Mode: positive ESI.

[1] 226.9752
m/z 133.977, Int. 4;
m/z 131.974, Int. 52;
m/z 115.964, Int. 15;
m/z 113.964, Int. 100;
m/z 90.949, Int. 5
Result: Reads as inorganic or metal-containing ion. A better scan would help confirm this. Elutes at 0.0 min.

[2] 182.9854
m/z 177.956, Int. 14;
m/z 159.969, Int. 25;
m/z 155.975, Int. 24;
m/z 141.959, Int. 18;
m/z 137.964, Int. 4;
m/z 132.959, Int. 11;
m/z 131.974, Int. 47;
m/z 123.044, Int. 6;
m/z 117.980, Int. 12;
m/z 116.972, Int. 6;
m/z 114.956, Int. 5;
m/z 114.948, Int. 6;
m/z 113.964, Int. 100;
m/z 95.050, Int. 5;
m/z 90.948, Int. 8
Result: Reads as iron adduct ion (FeC5H7N2O2+). Elutes at 0.1 min.

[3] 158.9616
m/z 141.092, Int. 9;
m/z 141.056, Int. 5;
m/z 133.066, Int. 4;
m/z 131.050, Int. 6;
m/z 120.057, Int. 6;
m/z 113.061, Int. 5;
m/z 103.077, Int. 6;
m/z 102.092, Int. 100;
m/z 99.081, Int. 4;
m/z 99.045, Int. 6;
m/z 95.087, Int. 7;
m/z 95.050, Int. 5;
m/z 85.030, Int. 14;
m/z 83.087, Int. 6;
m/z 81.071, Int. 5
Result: Reads as inorganic or metal-containing ion. A better scan would help confirm this. Elutes at 0.1 min.

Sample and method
Listed for the study as a whole: Homo sapiens, environmental samples
Instrument: Orbitrap (Q-Exactive)
Study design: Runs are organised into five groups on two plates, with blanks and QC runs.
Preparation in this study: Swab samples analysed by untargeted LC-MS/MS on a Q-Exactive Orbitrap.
Sample metadata: material: swab
